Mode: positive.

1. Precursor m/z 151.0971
129.0041 10
124.0549 16
123.0813 16
110.0353 23
105.0698 12
89.0599 100 = C4H9O2+ (*CCOCCO)
Annotation?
[M+H]+ of C6H14O4, probably Triethylene glycol, OCCOCCOCCO. Class: Organooxygen compounds. Confidence 0.78. Elutes at 75 s.
Structure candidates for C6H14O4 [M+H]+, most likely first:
  Triethylene glycol, OCCOCCOCCO, p=0.78
  something else, p=0.22

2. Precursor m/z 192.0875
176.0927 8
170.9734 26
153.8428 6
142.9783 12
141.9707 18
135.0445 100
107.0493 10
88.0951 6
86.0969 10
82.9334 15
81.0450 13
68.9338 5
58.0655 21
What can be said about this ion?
Ion formula probably C7H14NO5+. This ion alone may not settle the call. Much of the strong signal is not assigned to this ion. Elutes at 84 s.

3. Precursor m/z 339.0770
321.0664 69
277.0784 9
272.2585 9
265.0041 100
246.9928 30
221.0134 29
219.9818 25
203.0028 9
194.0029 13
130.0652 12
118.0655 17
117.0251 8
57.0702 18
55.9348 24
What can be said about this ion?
Ranked ion formulas (unconfirmed): C13H15N4O5S+ (score 0.58, explains 80%). If right, neutral C13H14N4O5S, [M+H]+. Under C13H15N4O5S+: fragment formulas: 321.0664 C13H13N4O4S+, 265.0041 C9H5N4O4S+, 221.0134 C8H5N4O2S+, 194.0029 C7H4N3O2S+, 130.0652 C9H8N+, 118.0655 C8H8N+, 57.0702 C4H9+. Neutral losses: H2O to 321.0664. Elutes at 151 s.

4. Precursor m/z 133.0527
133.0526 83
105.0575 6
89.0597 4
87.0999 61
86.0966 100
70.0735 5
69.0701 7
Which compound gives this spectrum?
Fragments with one fitting formula: 69.0701 C5H9+. Elutes at 152 s.

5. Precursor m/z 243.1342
243.1354 22 = precursor
225.1559 8
224.1550 28
197.1290 49 = C10H17N2O2+ (CH2O2 lost)
168.0916 17
167.0895 11
151.0853 8
150.0823 41
149.0795 38
148.0760 38 = C9H10NO+ (C2H9NO3 lost)
132.1024 43 = C6H14NO2+ (C5H5NO2 lost)
113.0713 6 = C5H9N2O+ (C6H10O3 lost)
86.0966 100 = C5H12N+ (C6H7NO4 lost)
84.0446 99 = C4H6NO+ (C7H13NO3 lost)
What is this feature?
C11H19N2O4+; most likely C11H18N2O4 as [M+H]+. No structure assigned. Confidence 0.86. Elutes at 154 s.
Structure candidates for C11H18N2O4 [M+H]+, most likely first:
  Pyroglutamylleucine, CC(C)CC(NC(=O)C1CCC(=O)N1)C(=O)O, p=0.13
  PyroglutamylIsoleucine, CCC(C)C(NC(=O)C1CCC(=O)N1)C(=O)O, p=0.04
  CC=C(NC=O)C(=O)NC(CC(C)C)C(=O)O (in silico), p=0.03
  something else, p=0.80

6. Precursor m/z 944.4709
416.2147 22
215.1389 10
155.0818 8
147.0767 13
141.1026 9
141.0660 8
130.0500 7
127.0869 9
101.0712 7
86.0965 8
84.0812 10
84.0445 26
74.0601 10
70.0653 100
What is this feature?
Fragments with one fitting formula: 147.0767 C5H11N2O3+, 141.0660 C6H9N2O2+, 130.0500 C5H8NO3+, 101.0712 C4H9N2O+, 86.0965 C5H12N+, 84.0812 C5H10N+, 84.0445 C4H6NO+, 74.0601 C3H8NO+, 70.0653 C4H8N+. Possible markers: 84.0445 (glutamate or glutamine fragment), 70.0653 (proline immonium). Elutes at 202 s.

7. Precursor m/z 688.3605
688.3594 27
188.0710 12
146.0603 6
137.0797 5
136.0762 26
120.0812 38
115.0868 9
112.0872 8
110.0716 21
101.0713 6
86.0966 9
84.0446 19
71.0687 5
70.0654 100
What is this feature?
Fragments with one fitting formula: 136.0762 C8H10NO+, 120.0812 C8H10N+, 115.0868 C5H11N2O+, 101.0713 C4H9N2O+, 86.0966 C5H12N+, 84.0446 C4H6NO+, 70.0654 C4H8N+. Possible markers: 136.0762 (tyrosine immonium), 120.0812 (phenylalanine immonium), 84.0446 (glutamate or glutamine fragment). Elutes at 219 s.

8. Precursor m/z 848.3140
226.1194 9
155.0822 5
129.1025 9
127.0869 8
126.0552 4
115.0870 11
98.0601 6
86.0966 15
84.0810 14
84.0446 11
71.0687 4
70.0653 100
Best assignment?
Fragments with one fitting formula: 115.0870 C5H11N2O+, 86.0966 C5H12N+, 84.0810 C5H10N+, 84.0446 C4H6NO+, 70.0653 C4H8N+. Possible markers: 70.0653 (proline immonium). Elutes at 223 s.

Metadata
Organism or sample type: Homo sapiens
Mass spectrometer: Q Exactive
Clinical group: cystic fibrosis
Treatment: before Trikafta
Study: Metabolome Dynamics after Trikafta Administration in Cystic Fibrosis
